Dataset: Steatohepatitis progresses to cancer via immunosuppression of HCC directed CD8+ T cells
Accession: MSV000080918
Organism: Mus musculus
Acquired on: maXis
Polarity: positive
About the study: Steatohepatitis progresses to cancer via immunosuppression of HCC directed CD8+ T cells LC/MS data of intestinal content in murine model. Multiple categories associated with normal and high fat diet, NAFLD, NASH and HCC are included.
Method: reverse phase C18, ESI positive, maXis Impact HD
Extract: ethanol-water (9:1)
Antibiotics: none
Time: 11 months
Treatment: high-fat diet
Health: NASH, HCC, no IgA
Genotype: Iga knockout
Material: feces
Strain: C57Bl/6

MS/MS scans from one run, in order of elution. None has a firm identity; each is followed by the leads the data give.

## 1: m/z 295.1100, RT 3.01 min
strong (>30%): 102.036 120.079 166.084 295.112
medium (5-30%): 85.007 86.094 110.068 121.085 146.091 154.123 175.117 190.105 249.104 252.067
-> Best ion formula, uncertain: C14H19N2O3S+. A better scan would help confirm this.

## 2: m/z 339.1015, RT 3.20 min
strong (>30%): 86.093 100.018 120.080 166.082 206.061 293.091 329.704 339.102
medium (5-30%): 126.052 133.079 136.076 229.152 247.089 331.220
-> Fragments with one fitting formula: 120.080 C8H10N+. Commonly read as 120.080 (phenylalanine immonium), though other structures fit.

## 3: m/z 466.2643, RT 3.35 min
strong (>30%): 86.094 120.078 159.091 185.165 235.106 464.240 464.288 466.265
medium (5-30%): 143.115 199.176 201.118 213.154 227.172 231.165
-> Fragments with one fitting formula: 159.091 C10H11N2+. Commonly read as 159.091 (tryptophan immonium), though other structures fit.

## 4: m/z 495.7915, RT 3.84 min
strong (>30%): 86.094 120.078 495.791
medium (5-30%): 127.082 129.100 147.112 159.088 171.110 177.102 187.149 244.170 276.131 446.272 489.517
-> Fragments with one fitting formula: 147.112 C6H15N2O2+.

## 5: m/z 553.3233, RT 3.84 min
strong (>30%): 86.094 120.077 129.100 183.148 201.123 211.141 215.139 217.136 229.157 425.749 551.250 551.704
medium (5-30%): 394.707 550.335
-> Unknown.

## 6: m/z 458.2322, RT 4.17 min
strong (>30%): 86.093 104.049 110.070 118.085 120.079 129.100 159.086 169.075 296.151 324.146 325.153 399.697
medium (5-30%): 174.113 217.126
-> Fragments with one fitting formula: 118.085 C5H12NO2+, 104.049 C7H6N+.

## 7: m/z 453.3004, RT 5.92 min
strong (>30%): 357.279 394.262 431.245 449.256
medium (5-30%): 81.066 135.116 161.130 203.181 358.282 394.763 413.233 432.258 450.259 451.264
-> Fragments with one fitting formula: 135.116 C10H15+.

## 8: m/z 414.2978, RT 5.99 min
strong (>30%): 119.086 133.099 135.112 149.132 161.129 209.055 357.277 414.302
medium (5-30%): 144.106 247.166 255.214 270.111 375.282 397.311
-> Fragments with one fitting formula: 149.132 C11H17+.

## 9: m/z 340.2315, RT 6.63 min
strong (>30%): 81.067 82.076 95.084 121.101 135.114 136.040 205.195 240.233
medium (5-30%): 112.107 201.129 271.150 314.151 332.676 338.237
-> Best ion formula, uncertain: C19H34NO2S+. A better scan would help confirm this.

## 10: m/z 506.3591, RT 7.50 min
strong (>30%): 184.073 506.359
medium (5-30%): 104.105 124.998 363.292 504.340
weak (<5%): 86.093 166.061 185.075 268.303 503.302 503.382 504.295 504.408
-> Composition C26H53NO6P+; not identified further.

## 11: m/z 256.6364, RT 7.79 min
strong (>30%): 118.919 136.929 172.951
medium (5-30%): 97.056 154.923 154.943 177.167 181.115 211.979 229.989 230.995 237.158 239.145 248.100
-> Likely inorganic or metal-containing ion. A better scan would help confirm this.

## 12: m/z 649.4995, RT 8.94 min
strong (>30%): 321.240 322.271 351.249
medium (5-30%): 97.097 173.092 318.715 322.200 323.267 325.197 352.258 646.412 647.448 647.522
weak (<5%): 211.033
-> Ranked ion formulas (unconfirmed): C34H69N2O9+ (score 0.14, explains 61%).

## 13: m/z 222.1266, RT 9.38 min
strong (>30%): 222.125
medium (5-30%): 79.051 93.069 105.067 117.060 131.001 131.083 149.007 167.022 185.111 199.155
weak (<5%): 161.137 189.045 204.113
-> Unassigned.

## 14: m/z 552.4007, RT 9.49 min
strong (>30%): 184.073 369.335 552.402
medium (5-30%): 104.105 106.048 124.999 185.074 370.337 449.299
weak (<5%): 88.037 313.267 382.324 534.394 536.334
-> Tentatively the lipid LPC 20:0 (C28H58NO7P, [M+H]+). A better scan would help confirm this.
Peak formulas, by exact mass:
  552.402 precursor
  449.299 C23H46O6P+ (C5H13NO lost)
  369.335 C23H45O3+ (C5H14NO4P lost)
  184.073 C5H15NO4P+
  124.999 C2H6O4P+

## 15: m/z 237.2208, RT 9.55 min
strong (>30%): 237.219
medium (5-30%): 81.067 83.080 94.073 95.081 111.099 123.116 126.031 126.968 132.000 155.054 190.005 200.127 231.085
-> Best ion formula, uncertain: C16H29O+. Some main peaks are unassigned, so the spectrum may be mixed.

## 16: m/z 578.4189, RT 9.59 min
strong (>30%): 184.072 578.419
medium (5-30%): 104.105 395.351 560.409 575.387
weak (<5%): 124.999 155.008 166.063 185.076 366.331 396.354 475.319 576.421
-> Tentatively the lipid LPC 22:1 (C30H60NO7P, [M+H]+). A better scan would help confirm this.
Peak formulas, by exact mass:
  578.419 precursor
  395.351 C25H47O3+ (C5H14NO4P lost)
  184.072 C5H15NO4P+
  166.063 C12H8N+
  124.999 C2H6O4P+

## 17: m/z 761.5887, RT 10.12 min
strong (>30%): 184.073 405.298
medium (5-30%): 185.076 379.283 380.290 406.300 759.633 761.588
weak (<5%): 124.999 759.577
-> Probably PC 34:1, C42H82NO8P, as [M+H]+. The selected precursor is its M+1 isotope peak.

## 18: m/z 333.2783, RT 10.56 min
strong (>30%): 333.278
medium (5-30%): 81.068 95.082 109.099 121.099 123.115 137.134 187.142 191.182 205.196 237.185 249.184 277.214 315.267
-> Composition C22H37O2+; not identified further.

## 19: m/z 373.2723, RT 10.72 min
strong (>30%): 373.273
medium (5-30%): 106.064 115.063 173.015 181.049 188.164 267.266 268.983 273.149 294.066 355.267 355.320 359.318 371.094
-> Best ion formula, uncertain: C24H37O3+. A better scan would help confirm this.

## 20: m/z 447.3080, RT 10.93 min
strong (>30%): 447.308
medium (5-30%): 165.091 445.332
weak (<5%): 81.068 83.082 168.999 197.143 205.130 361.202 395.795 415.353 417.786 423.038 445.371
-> Fragments with one fitting formula: 165.091 C10H13O2+.

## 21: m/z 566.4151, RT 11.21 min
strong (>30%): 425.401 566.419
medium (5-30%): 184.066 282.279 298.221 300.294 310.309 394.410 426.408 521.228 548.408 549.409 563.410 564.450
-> Ranked ion formulas (unconfirmed): C31H56N3O6+ (score 0.32, explains 46%).

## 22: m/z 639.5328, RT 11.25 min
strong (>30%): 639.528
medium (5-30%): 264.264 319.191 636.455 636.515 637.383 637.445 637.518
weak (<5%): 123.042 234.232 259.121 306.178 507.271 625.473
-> No confident match or formula.

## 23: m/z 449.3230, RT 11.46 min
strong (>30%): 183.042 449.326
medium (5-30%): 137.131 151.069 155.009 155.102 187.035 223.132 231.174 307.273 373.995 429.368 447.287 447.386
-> Fragments with one fitting formula: 137.131 C10H17+.

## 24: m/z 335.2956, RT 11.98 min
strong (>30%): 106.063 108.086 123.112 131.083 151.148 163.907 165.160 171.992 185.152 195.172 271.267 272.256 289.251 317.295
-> Neutral losses: C2H6O to 289.251. Fragments with one fitting formula: 151.148 C11H19+.

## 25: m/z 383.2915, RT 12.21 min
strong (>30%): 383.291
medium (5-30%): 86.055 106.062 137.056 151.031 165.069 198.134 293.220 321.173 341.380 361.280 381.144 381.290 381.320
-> Best ion formula, uncertain: C24H40NaO2+. This ion alone may not settle the call.

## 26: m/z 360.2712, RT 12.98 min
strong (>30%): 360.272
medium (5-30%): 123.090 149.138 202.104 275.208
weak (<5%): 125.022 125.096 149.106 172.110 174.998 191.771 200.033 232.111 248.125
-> Fragments with one fitting formula: 149.138 C5H17N4O+, 125.096 C8H13O+.

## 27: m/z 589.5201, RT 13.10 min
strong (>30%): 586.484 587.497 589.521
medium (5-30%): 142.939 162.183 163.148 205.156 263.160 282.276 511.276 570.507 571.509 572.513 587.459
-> Neutral losses: H2O to 571.509. Fragments with one fitting formula: 163.148 C12H19+.

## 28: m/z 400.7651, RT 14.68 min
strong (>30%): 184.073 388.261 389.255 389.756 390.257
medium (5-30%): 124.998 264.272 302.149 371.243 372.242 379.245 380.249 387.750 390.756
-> Unassigned.

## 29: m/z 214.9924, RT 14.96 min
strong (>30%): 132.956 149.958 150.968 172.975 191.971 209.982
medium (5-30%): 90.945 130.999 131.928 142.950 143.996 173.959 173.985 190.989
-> Likely inorganic or metal-containing ion.
